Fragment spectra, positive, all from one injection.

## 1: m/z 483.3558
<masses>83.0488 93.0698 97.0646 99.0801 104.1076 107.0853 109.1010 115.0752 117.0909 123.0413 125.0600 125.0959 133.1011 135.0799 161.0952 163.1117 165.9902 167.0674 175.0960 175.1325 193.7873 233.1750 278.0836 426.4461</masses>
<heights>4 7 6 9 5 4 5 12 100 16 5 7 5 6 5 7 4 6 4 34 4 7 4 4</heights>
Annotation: Formula candidates: C23H52N2O6P+ (score 0.10, explains 86%). Fragments with one fitting formula: 163.1117 C11H15O+, 133.1011 C10H13+, 125.0959 C8H13O+, 117.0909 C6H13O2+, 115.0752 C6H11O2+, 97.0646 C6H9O+, 93.0698 C7H9+. Elutes at 4.4 min.

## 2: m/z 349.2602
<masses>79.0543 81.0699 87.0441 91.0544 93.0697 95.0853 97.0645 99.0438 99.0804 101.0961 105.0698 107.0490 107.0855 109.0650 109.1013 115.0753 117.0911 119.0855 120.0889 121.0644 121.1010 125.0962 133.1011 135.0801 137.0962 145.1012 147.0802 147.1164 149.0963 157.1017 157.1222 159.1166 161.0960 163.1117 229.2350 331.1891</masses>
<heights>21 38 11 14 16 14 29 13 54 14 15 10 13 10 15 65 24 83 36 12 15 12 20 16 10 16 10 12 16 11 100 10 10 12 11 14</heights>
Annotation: Formula candidates: C19H33N4O2+ (score 0.16, explains 96%). Fragments with one fitting formula: 159.1166 C12H15+, 157.1222 C9H17O2+, 157.1017 C12H13+, 149.0963 C10H13O+, 147.1164 C11H15+, 145.1012 C11H13+, 137.0962 C9H13O+, 133.1011 C10H13+, 125.0962 C8H13O+, 121.1010 C9H13+, 119.0855 C9H11+, 117.0911 C6H13O2+, 115.0753 C6H11O2+, 109.1013 C8H13+, 109.0650 C7H9O+, 107.0855 C8H11+, 107.0490 C7H7O+, 105.0698 C8H9+, 101.0961 C6H13O+, 99.0804 C6H11O+, 99.0438 C5H7O2+, 97.0645 C6H9O+, 95.0853 C7H11+, 93.0697 C7H9+, 91.0544 C7H7+, 87.0441 C4H7O2+, 81.0699 C6H9+, 79.0543 C6H7+. Elutes at 4.6 min.

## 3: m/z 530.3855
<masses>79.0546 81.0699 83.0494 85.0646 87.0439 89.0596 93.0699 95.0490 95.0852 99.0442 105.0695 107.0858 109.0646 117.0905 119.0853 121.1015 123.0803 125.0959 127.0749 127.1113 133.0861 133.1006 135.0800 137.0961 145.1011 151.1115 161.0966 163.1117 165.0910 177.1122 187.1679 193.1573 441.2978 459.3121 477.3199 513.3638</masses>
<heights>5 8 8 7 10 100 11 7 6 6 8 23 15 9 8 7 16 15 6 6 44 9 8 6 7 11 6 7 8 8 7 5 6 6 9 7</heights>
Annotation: Fragments with one fitting formula: 163.1117 C11H15O+, 151.1115 C10H15O+, 145.1011 C11H13+, 137.0961 C9H13O+, 133.1006 C10H13+, 133.0861 C6H13O3+, 125.0959 C8H13O+, 123.0803 C8H11O+, 121.1015 C9H13+, 119.0853 C9H11+, 109.0646 C7H9O+, 107.0858 C8H11+, 105.0695 C8H9+, 99.0442 C5H7O2+, 95.0852 C7H11+, 95.0490 C6H7O+, 93.0699 C7H9+, 89.0596 C4H9O2+, 87.0439 C4H7O2+, 85.0646 C5H9O+, 83.0494 C5H7O+, 81.0699 C6H9+. Elutes at 4.9 min.

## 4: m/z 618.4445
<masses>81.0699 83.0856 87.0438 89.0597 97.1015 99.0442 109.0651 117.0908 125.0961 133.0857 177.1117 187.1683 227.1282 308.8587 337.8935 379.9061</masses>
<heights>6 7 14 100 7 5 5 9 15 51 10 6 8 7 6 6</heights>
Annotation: Ion C29H64NO12+, likely [M+NH4]+ of C29H60O12; structure open. Class: Organooxygen compounds. Estimated probability 0.73. Elutes at 4.9 min.
Possible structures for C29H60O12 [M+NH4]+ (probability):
0.09 CC(CO)OCC(C)OCC(C)OCC(C)OCC(C)OCC(C)OCC(C)OCCOCCOCCOCCO (in silico)
0.03 CC(O)COC(C)COC(C)COC(C)COC(C)COC(C)COC(C)COCCOCCOCCOCCO (in silico)
0.03 CCCCCCCOCCOCCOCCOCCOCCOCCOCCOCCOCCOCCOCCO
0.85 none of these
Assigned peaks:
81.0699: C6H9+
83.0856: C6H11+
87.0438: C4H7O2+
89.0597: C4H9O2+
97.1015: C7H13+
99.0442: C5H7O2+
109.0651: C7H9O+
117.0908: C6H13O2+
125.0961: C8H13O+
133.0857: C6H13O3+
177.1117: C8H17O4+
187.1683: C11H23O2+
227.1282: C12H19O4+

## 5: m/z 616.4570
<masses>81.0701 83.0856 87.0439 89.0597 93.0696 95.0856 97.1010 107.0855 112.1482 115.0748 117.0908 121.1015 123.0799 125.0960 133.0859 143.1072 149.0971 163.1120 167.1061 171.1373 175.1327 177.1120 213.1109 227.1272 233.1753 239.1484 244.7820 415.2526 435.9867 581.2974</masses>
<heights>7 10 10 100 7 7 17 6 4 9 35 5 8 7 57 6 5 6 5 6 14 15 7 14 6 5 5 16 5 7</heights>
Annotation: Fragments with one fitting formula: 163.1120 C11H15O+, 143.1072 C8H15O2+, 133.0859 C6H13O3+, 125.0960 C8H13O+, 117.0908 C6H13O2+, 107.0855 C8H11+, 97.1010 C7H13+, 95.0856 C7H11+, 93.0696 C7H9+, 89.0597 C4H9O2+, 87.0439 C4H7O2+, 83.0856 C6H11+, 81.0701 C6H9+. Elutes at 5.0 min.

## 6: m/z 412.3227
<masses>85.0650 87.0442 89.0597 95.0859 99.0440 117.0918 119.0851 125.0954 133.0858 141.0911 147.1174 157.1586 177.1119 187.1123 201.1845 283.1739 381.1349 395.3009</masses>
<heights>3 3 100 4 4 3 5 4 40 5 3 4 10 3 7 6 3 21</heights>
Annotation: Fragments with one fitting formula: 133.0858 C6H13O3+, 89.0597 C4H9O2+. Elutes at 5.2 min.

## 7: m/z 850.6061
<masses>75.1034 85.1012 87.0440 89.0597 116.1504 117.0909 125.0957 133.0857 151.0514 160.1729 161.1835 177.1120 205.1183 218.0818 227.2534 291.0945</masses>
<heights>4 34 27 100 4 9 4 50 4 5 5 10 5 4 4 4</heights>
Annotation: [M+NH4]+ of C41H84O16; a weak lead is CCCCCCCCCCCOCCOCCOCCOCCOCCOCCOCCOCCOCCOCCOCCOCCOCCOCCOCCO or something close to it. Class: Organooxygen compounds. Estimated probability 0.52. Elutes at 6.1 min.
Possible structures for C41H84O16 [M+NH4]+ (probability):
0.40 CCCCCCCCCCCOCCOCCOCCOCCOCCOCCOCCOCCOCCOCCOCCOCCOCCOCCOCCO
0.60 none of these
Assigned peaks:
85.1012: C6H13+
87.0440: C4H7O2+
89.0597: C4H9O2+
117.0909: C6H13O2+
125.0957: C8H13O+
133.0857: C6H13O3+
177.1120: C8H17O4+
218.0818: C12H12NO3+

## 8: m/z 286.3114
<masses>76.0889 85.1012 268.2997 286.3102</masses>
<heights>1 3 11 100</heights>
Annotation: Best ion formula, uncertain: C18H40NO+. Estimated probability 0.79. Elutes at 6.3 min.
Assigned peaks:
85.1012: C6H13+
268.2997: C18H38N+ (loss of H2O)
286.3102: C18H40NO+ precursor

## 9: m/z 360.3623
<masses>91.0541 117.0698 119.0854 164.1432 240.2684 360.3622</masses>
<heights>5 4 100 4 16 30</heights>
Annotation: [M]+ of C25H46N; a weak lead is (4-ethylphenyl)methyl-dimethyl-tetradecylazanium, CCCCCCCCCCCCCC[N+](C)(C)Cc1ccc(CC)cc1 or something close to it. Class: Benzene and substituted derivatives. Estimated probability 0.62. Elutes at 6.6 min.
Possible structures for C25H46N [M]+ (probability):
0.62 (4-ethylphenyl)methyl-dimethyl-tetradecylazanium, CCCCCCCCCCCCCC[N+](C)(C)Cc1ccc(CC)cc1
0.38 none of these
Assigned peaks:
91.0541: C7H7+
119.0854: C9H11+
240.2684: C16H34N+
360.3622: C25H46N+ precursor

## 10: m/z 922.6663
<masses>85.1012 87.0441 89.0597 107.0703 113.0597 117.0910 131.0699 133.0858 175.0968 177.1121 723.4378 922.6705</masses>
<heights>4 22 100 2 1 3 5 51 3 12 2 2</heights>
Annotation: [M+NH4]+ of C45H92O17; a weak lead is CCCCCCCCCCCCCOCCOCCOCCOCCOCCOCCOCCOCCOCCOCCOCCOCCOCCOCCOCCOCCO or something close to it. Class: Organooxygen compounds. Estimated probability 0.50. Elutes at 6.6 min.
Possible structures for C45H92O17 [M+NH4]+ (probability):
0.41 CCCCCCCCCCCCCOCCOCCOCCOCCOCCOCCOCCOCCOCCOCCOCCOCCOCCOCCOCCOCCO
0.03 CC(C)CCCCCCCCCCOCCOCCOCCOCCOCCOCCOCCOCCOCCOCCOCCOCCOCCOCCOCCOCCO
0.56 none of these
Assigned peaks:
87.0441: C4H7O2+
89.0597: C4H9O2+
131.0699: C6H11O3+
133.0858: C6H13O3+
177.1121: C8H17O4+
922.6705: C45H96NO17+ precursor

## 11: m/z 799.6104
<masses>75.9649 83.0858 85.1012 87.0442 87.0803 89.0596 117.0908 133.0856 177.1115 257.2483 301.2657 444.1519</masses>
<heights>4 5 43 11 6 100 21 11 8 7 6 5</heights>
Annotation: Ion C42H87O13+, likely [M+H]+ of C42H86O13; structure open. Estimated probability 0.73. Elutes at 7.9 min.
Assigned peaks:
83.0858: C6H11+
85.1012: C6H13+
87.0442: C4H7O2+
87.0803: C5H11O+
89.0596: C4H9O2+
117.0908: C6H13O2+
133.0856: C6H13O3+
177.1115: C8H17O4+
257.2483: C16H33O2+

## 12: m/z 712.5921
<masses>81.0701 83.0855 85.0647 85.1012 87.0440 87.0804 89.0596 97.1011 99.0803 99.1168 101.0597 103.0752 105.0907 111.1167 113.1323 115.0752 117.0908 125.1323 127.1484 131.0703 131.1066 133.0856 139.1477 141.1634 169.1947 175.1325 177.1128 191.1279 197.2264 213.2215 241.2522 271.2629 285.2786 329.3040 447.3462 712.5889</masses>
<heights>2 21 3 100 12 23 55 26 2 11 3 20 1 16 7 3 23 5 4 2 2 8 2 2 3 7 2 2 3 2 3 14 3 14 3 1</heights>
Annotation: Ion C38H82NO10+, likely [M+NH4]+ of C38H78O10; structure open. Estimated probability 0.74. Elutes at 8.6 min.
Possible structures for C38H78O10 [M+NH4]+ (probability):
0.08 CCCCCCCCCCCCCCOCCOCCOCCOC(C)COC(C)COC(C)COC(C)COC(C)COC(C)CO (in silico)
0.06 CCCCCCCCCCCCCCOCC(C)OCC(C)OCC(C)OCC(C)OCC(C)OCC(C)OCCOCCOCCO
0.86 none of these
Assigned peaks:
83.0855: C6H11+
85.1012: C6H13+
87.0440: C4H7O2+
87.0804: C5H11O+
97.1011: C7H13+
99.1168: C7H15+
103.0752: C5H11O2+
111.1167: C8H15+
113.1323: C8H17+
117.0908: C6H13O2+
125.1323: C9H17+
127.1484: C9H19+
175.1325: C9H19O3+
271.2629: C17H35O2+
329.3040: C20H41O3+
712.5889: C38H82NO10+ precursor

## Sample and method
Organism listed for the study: Homo sapiens
Instrument: Q Exactive
Sample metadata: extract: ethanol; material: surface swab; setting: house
Study: Homechem LCMS data
